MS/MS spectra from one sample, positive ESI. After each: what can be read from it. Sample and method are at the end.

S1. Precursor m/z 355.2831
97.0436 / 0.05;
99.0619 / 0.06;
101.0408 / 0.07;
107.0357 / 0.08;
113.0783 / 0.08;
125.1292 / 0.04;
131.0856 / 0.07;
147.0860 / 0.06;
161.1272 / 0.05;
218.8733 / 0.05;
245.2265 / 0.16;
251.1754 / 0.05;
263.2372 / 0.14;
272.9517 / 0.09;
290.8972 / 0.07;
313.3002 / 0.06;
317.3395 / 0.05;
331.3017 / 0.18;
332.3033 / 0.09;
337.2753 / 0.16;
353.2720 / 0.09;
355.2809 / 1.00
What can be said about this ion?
Best ion formula, uncertain: C21H39O4+. Elutes at 418 s.

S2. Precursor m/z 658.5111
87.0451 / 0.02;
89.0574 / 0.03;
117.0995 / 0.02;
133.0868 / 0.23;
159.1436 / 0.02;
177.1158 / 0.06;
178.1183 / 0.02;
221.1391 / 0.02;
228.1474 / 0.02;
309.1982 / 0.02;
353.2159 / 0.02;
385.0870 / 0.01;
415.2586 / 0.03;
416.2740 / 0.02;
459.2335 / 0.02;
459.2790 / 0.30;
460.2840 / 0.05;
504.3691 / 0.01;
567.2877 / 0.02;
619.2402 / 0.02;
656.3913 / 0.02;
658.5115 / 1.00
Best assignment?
Best ion formula, uncertain: C33H72NO11+. This scan alone may not settle the call. (p = 0.73). Elutes at 413 s.
Assigned peaks: 87.0451 C4H7O2+ | 133.0868 C6H13O3+ | 221.1391 C10H21O5+ | 353.2159 C16H33O8+ | 459.2790 C20H43O11+ | 658.5115 C33H72NO11+ precursor

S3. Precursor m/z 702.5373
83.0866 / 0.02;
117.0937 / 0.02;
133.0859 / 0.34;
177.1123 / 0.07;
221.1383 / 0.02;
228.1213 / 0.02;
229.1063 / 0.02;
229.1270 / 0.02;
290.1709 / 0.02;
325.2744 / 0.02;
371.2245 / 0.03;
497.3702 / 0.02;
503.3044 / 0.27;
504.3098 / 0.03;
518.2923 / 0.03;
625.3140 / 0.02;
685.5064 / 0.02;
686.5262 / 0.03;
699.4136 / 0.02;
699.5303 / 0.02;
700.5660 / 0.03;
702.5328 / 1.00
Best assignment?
Best ion formula, uncertain: C35H76NO12+. (p = 0.63). Elutes at 412 s.
Assigned peaks: 83.0866 C6H11+ | 133.0859 C6H13O3+ | 177.1123 C8H17O4+ | 221.1383 C10H21O5+ | 228.1213 C11H18NO4+ | 229.1063 C11H17O5+ | 325.2744 C20H37O3+ | 497.3702 C25H53O9+ | 503.3044 C22H47O12+ | 685.5064 C35H73O12+ | 702.5328 C35H76NO12+ precursor
Possible structures for C35H72O12 [M+NH4]+ (probability): 0.29 CCCCCCCCCCCCCOCCOCCOCCOCCOCCOCCOCCOCCOCCOCCOCCO | 0.08 CC(C)CCCCCCCCCCOCCOCCOCCOCCOCCOCCOCCOCCOCCOCCOCCO | 0.63 other

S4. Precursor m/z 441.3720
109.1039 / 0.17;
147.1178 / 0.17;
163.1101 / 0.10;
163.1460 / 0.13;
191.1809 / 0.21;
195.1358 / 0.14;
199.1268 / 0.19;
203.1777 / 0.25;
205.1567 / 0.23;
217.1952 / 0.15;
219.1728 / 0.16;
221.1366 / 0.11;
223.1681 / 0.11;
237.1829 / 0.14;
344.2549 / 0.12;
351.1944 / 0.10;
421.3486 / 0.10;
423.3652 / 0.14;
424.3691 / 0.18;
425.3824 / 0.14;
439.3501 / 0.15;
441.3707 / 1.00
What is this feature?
Best ion formula, uncertain: C30H49O2+. Elutes at 408 s.

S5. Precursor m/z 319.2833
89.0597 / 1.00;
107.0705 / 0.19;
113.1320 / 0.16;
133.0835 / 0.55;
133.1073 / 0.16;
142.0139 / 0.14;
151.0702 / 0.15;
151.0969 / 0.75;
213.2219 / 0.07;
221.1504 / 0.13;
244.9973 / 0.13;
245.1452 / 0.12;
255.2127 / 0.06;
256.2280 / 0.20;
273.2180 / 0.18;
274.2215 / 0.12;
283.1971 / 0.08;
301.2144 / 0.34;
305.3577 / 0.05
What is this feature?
Likely formula C18H38O4 ([M+H]+, ion C18H39O4+). Elutes at 405 s.

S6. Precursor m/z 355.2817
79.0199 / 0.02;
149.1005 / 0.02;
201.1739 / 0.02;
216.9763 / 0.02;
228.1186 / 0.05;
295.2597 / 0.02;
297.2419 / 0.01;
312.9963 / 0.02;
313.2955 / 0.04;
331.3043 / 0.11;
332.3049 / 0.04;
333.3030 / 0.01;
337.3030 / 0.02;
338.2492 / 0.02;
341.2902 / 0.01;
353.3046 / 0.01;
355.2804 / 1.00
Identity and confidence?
Best ion formula, uncertain: C21H39O4+. This scan alone may not settle the call. Elutes at 406 s.

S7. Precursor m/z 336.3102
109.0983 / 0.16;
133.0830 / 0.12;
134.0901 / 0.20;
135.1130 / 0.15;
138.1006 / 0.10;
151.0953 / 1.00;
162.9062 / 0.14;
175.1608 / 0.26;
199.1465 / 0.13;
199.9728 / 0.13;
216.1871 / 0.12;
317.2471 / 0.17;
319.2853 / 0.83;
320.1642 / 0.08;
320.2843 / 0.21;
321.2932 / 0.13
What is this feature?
Ion formula C18H42NO4+; adduct and structure open. This scan alone may not settle the call. Elutes at 406 s.

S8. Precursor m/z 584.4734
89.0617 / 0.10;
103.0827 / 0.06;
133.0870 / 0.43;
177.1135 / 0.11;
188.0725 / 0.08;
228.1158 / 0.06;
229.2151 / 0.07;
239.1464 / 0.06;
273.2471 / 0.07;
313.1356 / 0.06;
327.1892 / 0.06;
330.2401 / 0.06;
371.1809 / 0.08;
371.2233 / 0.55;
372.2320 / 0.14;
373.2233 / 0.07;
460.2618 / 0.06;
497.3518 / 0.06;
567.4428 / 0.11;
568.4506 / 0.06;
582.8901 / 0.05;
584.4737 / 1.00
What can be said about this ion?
[M+NH4]+ of C30H62O9; a weak lead is CCCCCCCCCCCCCCOCCOCCOCCOCCOCCOCCOCCOCCO or something close to it. (p = 0.65). Elutes at 436 s.
Assigned peaks: 133.0870 C6H13O3+ | 177.1135 C8H17O4+ | 229.2151 C14H29O2+ | 239.1464 C10H23O6+ | 371.2233 C16H35O9+ | 567.4428 C30H63O9+ | 584.4737 C30H66NO9+ precursor
Possible structures for C30H62O9 [M+NH4]+ (probability): 0.65 CCCCCCCCCCCCCCOCCOCCOCCOCCOCCOCCOCCOCCO | 0.35 other

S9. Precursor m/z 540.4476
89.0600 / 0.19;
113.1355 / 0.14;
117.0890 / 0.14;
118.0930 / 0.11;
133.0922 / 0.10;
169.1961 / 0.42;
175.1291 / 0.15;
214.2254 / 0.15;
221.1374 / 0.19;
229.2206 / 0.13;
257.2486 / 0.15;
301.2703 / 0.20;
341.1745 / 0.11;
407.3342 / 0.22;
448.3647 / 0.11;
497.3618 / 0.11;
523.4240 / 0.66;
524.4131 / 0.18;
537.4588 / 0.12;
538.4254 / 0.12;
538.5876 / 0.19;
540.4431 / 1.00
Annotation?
Best ion formula, uncertain: C28H62NO8+. This scan alone may not settle the call. Elutes at 433 s.

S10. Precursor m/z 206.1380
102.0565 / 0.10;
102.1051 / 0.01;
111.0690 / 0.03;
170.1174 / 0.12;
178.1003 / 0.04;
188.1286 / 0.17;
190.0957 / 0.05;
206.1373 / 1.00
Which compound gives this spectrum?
Likely Dexpanthenol, CC(C)(CO)C(O)C(=O)NCCCO (C9H19NO4, [M+H]+). (p = 0.90). Elutes at 444 s.
Assigned peaks: 102.0565 C4H8NO2+ from *C(=O)NCCCO | 170.1174 C9H16NO2+ | 188.1286 C9H18NO3+ | 206.1373 C9H20NO4+ precursor
Possible structures for C9H19NO4 [M+H]+ (probability): 0.90 Dexpanthenol, CC(C)(CO)C(O)C(=O)NCCCO | 0.10 other

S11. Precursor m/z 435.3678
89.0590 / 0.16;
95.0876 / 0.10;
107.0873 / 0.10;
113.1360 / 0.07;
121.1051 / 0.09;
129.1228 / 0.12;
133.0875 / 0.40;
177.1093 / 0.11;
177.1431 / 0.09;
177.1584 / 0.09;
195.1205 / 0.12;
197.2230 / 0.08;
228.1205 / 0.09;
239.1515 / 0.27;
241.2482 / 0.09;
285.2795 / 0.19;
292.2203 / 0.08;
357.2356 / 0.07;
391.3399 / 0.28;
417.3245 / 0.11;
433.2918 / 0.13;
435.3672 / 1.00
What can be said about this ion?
Likely formula C24H50O6 ([M+H]+, ion C24H51O6+). Elutes at 446 s.

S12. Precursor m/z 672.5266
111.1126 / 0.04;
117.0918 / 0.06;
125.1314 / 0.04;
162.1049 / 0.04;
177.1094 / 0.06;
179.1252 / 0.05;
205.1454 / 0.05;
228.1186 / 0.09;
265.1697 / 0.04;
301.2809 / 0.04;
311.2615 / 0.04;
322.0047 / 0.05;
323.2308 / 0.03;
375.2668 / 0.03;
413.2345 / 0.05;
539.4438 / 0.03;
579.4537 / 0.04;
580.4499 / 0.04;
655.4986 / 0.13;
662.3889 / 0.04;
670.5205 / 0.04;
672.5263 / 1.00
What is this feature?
Best ion formula, uncertain: C34H74NO11+. This scan alone may not settle the call. Elutes at 426 s.

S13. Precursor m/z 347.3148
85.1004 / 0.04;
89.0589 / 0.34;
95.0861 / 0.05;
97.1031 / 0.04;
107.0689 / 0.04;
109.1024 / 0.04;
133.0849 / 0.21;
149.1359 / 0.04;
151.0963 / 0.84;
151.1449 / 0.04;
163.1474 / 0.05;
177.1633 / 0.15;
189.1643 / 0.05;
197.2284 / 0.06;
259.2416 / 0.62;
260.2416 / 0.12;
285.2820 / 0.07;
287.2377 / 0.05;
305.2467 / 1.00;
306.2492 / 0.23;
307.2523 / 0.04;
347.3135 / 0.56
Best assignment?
Ion formula C20H43O4+; adduct and structure open. (p = 0.95). Elutes at 446 s.
Assigned peaks: 85.1004 C6H13+ | 95.0861 C7H11+ | 151.0963 C6H15O4+ | 163.1474 C12H19+ | 177.1633 C13H21+ | 189.1643 C14H21+ | 197.2284 C14H29+ | 259.2416 C19H31+ | 347.3135 C20H43O4+ precursor

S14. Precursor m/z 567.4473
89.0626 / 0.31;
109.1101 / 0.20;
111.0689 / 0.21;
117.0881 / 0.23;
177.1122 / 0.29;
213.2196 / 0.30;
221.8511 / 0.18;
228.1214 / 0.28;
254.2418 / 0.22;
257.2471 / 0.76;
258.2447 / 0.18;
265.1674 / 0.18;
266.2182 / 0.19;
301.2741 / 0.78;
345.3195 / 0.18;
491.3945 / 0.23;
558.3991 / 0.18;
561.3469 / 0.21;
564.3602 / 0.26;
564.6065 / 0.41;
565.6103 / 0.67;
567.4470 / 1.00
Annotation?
Best ion formula, uncertain: C30H63O9+. This scan alone may not settle the call. Some main peaks are unassigned, so the spectrum may be mixed. Elutes at 431 s.

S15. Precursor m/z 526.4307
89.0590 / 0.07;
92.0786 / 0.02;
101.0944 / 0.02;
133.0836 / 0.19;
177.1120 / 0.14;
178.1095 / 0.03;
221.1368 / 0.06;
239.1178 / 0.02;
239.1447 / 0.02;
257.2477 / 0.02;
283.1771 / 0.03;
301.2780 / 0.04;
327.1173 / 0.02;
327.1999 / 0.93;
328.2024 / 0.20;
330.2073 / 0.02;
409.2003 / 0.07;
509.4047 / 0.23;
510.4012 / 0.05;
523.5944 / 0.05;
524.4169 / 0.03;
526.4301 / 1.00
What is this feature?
Likely formula C27H56O8 ([M+NH4]+, ion C27H60NO8+). (p = 0.87). Elutes at 416 s.
Assigned peaks: 327.1999 C14H31O8+ | 509.4047 C27H57O8+ | 510.4012 C26H56NO8+ | 526.4301 C27H60NO8+ precursor

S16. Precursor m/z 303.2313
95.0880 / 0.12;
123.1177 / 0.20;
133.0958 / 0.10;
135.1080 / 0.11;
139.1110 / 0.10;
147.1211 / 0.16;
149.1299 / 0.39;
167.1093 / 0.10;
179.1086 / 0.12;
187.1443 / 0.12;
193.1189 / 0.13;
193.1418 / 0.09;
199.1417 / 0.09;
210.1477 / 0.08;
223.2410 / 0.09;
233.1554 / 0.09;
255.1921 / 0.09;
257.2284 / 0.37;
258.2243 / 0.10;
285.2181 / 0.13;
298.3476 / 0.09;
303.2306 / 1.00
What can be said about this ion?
Ion formula C20H31O2+; adduct and structure open. Elutes at 423 s.

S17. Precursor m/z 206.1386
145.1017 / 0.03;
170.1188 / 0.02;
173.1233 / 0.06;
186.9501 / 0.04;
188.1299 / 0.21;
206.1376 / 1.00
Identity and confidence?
Likely formula C9H19NO4 ([M+H]+, ion C9H20NO4+). (p = 0.73). Elutes at 407 s.
Assigned peaks: 170.1188 C9H16NO2+ | 188.1299 C9H18NO3+ | 206.1376 C9H20NO4+ precursor
Possible structures for C9H19NO4 [M+H]+ (probability): 0.26 Dexpanthenol, CC(C)(CO)C(O)C(=O)NCCCO | 0.10 2-(hydroxymethyl)-6-propylpiperidine-3,4,5-triol, CCCC1NC(CO)C(O)C(O)C1O | 0.08 CCCC(O)C1NC(CO)C(O)C1O | 0.56 other

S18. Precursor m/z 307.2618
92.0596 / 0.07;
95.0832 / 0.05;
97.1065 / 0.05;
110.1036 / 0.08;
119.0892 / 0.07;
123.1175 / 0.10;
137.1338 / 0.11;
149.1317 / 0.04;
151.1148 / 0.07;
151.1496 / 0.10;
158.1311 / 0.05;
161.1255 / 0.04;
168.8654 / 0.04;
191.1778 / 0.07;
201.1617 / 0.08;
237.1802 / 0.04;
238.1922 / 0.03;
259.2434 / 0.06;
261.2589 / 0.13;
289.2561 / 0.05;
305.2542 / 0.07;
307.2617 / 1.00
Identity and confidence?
Ion formula C20H35O2+; adduct and structure open. Elutes at 454 s.

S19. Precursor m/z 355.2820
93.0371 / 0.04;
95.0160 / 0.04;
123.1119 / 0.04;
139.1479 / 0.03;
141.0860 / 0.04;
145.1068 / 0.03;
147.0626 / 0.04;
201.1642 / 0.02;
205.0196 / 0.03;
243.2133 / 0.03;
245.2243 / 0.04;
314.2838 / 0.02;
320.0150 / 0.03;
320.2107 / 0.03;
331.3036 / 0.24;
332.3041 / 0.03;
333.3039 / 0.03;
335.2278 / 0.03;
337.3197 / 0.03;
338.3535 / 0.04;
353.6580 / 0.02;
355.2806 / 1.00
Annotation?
Best ion formula, uncertain: C21H39O4+. This scan alone may not settle the call. Elutes at 426 s.

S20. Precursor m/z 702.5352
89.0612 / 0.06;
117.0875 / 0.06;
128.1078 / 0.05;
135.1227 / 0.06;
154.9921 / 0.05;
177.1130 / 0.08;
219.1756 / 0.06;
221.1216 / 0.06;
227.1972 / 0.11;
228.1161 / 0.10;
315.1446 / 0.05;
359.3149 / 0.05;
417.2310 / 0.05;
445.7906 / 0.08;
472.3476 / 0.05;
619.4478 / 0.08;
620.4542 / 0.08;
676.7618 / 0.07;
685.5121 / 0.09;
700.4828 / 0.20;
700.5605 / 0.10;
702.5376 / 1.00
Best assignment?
Ion formula C35H76NO12+; adduct and structure open. This scan alone may not settle the call. Elutes at 409 s.

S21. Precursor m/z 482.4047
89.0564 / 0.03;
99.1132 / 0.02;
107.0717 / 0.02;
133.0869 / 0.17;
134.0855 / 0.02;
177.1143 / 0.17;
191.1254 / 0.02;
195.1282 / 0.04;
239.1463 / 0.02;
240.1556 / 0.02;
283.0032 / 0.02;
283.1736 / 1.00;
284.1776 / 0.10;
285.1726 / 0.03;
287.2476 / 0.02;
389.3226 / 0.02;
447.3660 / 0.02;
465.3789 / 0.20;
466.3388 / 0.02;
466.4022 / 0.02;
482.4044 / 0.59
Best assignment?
Likely formula C25H52O7 ([M+NH4]+, ion C25H56NO7+). (p = 0.90). Elutes at 418 s.
Assigned peaks: 283.1736 C12H27O7+ | 465.3789 C25H53O7+ | 482.4044 C25H56NO7+ precursor
Possible structures for C25H52O7 [M+NH4]+ (probability): 0.22 CCCCCCCCCCCCCOCCOCCOCCOCCOCCOCCO | 0.10 CCCCCCCCCCCC(C)OCCOCCOCCOCCOCCOCCO (in silico) | 0.68 other

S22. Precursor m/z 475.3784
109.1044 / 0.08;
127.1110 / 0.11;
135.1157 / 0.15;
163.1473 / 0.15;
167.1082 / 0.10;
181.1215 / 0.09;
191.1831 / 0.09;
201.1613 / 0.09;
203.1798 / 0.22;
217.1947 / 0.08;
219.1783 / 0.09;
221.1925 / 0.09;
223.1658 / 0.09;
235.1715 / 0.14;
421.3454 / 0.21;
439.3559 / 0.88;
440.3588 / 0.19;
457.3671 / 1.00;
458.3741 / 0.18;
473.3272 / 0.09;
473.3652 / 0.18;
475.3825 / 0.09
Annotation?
Likely formula C30H50O4 ([M+H]+, ion C30H51O4+). (p = 0.82). Elutes at 436 s.
Assigned peaks: 127.1110 C8H15O+ | 135.1157 C10H15+ | 163.1473 C12H19+ | 167.1082 C10H15O2+ | 181.1215 C11H17O2+ | 201.1613 C15H21+ | 203.1798 C15H23+ | 217.1947 C16H25+ | 235.1715 C15H23O2+ | 421.3454 C30H45O+ | 439.3559 C30H47O2+ | 457.3671 C30H49O3+ | 475.3825 C30H51O4+ precursor
Possible structures for C30H50O4 [M+H]+ (probability): 0.42 eichlerianic acid, C=C(C)C1CCC2(C)C(CCC3C(C4(C)CCC(C(C)(C)O)O4)CCC32C)C1(C)CCC(=O)O | 0.04 C=C(C)C1CCC(C)(C2CCC3(C)C2CCC2C(C)(CCC(=O)O)C(C(C)(C)O)CCC23C)O1 | 0.54 other

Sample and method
Organism: Homo sapiens
MS platform: maXis
Preparation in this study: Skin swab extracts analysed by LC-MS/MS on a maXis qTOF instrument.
This injection: material: skin swab extract
Data set: skin swabs
Tags: skin swabs, lesions
